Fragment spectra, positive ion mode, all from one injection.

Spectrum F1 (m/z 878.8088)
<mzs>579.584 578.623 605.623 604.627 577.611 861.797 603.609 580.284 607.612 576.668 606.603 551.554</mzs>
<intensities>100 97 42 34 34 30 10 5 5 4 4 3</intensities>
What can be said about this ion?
Ion formula probably C55H106NO6+. The selected precursor is its M+2 isotope peak. Eluted at 1702 s.

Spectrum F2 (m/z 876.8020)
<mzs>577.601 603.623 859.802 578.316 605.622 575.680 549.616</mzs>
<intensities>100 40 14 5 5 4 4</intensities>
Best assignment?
The ion is C55H106NO6+. This scan alone may not settle the call. Eluted at 1701 s.

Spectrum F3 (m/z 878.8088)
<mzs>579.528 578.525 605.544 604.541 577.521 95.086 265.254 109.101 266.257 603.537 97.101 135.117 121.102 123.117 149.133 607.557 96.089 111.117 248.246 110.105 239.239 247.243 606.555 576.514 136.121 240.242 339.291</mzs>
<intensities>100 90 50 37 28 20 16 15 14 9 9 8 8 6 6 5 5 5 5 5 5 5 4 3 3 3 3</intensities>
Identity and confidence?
Ion formula probably C55H106NO6+. The selected precursor is its M+2 isotope peak. Eluted at 1701 s.

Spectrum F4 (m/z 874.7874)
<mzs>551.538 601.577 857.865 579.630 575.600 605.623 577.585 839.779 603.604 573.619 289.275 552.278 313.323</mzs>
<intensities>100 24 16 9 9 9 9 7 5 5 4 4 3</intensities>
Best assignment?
Ion formula probably C55H104NO6+. Eluted at 1700 s.

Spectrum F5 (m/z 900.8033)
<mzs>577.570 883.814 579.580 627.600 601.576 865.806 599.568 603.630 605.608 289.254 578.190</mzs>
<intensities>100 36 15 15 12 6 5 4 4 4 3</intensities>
<ann>"C42H73+" "" "" "" "C37H77O5+" "" "" "" "" "" ""</ann>
Identity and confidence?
Ion formula probably C57H106NO6+. Eluted at 1699 s.

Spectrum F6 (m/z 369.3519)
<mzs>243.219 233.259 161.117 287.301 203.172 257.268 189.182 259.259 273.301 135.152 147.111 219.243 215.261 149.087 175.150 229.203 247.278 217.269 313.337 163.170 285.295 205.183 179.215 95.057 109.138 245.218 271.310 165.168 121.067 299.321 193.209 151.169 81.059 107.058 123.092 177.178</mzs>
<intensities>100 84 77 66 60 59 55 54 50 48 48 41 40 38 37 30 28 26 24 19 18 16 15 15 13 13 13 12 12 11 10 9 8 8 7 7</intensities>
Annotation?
The ion is C27H45+. This scan alone may not settle the call. Much of the strong signal is not assigned to this ion. Eluted at 1697 s.

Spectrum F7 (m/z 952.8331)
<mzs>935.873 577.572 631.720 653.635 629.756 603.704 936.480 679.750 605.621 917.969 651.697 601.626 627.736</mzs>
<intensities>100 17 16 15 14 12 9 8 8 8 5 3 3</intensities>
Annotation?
Ion formula probably C61H110NO6+. Much of the strong signal is not assigned to this ion. Eluted at 1699 s.

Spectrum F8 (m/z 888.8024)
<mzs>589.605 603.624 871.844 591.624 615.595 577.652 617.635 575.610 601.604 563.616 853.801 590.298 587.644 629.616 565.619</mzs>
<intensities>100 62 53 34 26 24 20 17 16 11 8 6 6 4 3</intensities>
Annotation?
Ion formula probably C56H106NO6+. Eluted at 1697 s.

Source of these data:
Organism or sample type: Homo sapiens
Mass spectrometer: LTQ Orbitrap Velos
Study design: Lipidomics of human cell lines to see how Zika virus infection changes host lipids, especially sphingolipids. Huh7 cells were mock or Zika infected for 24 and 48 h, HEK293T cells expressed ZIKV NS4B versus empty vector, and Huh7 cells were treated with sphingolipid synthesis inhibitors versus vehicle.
This injection: time: 72 h; material: cultured cells (lipid extract); dose: 5 uM; method: positive ion mode lipidomics, LC-MS/MS; strain: Huh7 cell line
Study: A global lipid map defines a network essential for Zika virus replication
Accession: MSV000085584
